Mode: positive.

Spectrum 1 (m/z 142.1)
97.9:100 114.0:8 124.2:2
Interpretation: Composition C6H12N3O+; not identified further. This scan alone may not settle the call. RT 865 s. Energy setting: 35.

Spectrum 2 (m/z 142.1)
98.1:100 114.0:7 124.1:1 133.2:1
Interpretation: Tentative composition C6H12N3O+. This scan alone may not settle the call. RT 866 s. Energy setting: 35.

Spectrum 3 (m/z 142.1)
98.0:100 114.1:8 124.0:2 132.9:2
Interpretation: Tentative composition C6H12N3O+. This scan alone may not settle the call. RT 868 s. Energy setting: 35.

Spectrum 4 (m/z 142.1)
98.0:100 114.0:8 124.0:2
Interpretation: Tentative composition C6H12N3O+. This scan alone may not settle the call. RT 869 s. Energy setting: 35.

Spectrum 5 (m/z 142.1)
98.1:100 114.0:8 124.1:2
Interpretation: Tentative composition C6H12N3O+. This scan alone may not settle the call. RT 873 s. Energy setting: 35.

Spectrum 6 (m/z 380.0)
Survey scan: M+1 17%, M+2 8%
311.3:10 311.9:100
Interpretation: Reads as inorganic or metal-containing ion. RT 874 s. Energy setting: 35.

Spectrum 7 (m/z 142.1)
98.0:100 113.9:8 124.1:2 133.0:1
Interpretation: Tentative composition C6H12N3O+. This scan alone may not settle the call. RT 876 s. Energy setting: 35.

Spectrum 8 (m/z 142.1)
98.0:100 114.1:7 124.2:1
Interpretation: Tentative composition C6H12N3O+. This scan alone may not settle the call. RT 878 s. Energy setting: 35.

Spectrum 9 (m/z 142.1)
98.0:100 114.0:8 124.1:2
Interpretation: Tentative composition C6H12N3O+. This scan alone may not settle the call. RT 880 s. Energy setting: 35.

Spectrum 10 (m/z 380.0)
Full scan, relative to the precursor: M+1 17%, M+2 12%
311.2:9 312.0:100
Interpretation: Reads as inorganic or metal-containing ion. This scan alone may not settle the call. RT 881 s. Energy setting: 35.

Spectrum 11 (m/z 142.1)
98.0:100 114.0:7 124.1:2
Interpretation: Tentative composition C6H12N3O+. This scan alone may not settle the call. RT 882 s. Energy setting: 35.

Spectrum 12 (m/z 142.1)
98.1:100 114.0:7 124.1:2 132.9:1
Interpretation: Tentative composition C6H12N3O+. This scan alone may not settle the call. RT 884 s. Energy setting: 35.

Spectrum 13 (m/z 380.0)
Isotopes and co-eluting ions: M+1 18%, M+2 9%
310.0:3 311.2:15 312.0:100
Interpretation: Reads as inorganic or metal-containing ion. This scan alone may not settle the call. RT 885 s. Energy setting: 35.

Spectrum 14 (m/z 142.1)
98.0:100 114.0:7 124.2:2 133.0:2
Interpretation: Tentative composition C6H12N3O+. This scan alone may not settle the call. RT 886 s. Energy setting: 35.

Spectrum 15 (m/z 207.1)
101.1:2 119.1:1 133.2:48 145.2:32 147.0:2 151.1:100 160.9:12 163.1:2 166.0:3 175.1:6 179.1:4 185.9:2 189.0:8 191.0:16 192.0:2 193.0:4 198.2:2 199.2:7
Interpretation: Tentative composition C11H15N2O2+. Another ion of the same compound would help confirm this. RT 888 s. Energy setting: 35.

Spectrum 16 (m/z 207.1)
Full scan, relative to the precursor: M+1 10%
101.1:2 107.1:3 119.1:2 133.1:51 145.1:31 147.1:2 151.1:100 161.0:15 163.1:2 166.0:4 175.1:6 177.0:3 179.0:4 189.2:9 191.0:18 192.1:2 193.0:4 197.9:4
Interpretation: Tentative composition C11H15N2O2+. Another ion of the same compound would help confirm this. RT 889 s. Energy setting: 35.

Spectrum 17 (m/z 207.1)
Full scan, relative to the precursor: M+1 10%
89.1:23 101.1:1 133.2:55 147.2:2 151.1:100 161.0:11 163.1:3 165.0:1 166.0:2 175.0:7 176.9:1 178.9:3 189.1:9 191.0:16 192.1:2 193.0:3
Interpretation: Tentative composition C11H15N2O2+. Another ion of the same compound would help confirm this. RT 891 s. Energy setting: 35.

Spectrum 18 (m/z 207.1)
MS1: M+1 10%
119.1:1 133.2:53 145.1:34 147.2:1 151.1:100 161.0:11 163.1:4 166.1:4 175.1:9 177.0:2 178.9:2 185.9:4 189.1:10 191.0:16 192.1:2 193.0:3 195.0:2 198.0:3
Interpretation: Tentative composition C11H15N2O2+. Another ion of the same compound would help confirm this. RT 892 s. Energy setting: 35.

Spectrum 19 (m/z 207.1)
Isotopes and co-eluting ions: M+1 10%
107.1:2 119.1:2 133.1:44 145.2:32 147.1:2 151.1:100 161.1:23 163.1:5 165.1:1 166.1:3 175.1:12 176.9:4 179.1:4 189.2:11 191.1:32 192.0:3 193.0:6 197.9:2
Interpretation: Tentative composition C11H15N2O2+. Another ion of the same compound would help confirm this. RT 894 s. Energy setting: 35.

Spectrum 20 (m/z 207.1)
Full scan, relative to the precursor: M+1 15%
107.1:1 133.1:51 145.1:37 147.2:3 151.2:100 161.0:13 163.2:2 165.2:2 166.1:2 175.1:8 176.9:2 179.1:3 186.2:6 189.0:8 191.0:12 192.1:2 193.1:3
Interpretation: Tentative composition C11H15N2O2+. Another ion of the same compound would help confirm this. RT 896 s. Energy setting: 35.

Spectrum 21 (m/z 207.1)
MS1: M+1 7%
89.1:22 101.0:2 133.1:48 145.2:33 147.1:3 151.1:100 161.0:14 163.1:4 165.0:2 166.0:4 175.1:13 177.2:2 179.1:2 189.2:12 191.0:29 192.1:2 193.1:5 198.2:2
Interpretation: Tentative composition C11H15N2O2+. Another ion of the same compound would help confirm this. RT 897 s. Energy setting: 35.

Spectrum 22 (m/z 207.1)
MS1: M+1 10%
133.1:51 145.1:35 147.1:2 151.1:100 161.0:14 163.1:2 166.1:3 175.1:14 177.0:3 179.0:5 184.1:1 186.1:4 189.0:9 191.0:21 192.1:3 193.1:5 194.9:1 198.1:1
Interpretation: Tentative composition C11H15N2O2+. Another ion of the same compound would help confirm this. RT 899 s. Energy setting: 35.

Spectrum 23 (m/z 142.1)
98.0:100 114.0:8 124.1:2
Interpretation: Tentative composition C6H12N3O+. This scan alone may not settle the call. RT 900 s. Energy setting: 35.

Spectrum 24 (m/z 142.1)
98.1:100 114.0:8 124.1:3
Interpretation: Tentative composition C6H12N3O+. RT 901 s. Energy setting: 35.

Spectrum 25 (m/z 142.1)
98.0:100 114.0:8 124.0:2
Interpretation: Tentative composition C6H12N3O+. This scan alone may not settle the call. RT 903 s. Energy setting: 35.

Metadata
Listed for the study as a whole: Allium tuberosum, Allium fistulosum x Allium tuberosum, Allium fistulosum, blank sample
Mass spectrometer: LTQ-FT (Thermo Fisher Scientific)
Run details: tissue: leaf; cultivar: Kinumidori; organism: Allium tuberosum
Dataset: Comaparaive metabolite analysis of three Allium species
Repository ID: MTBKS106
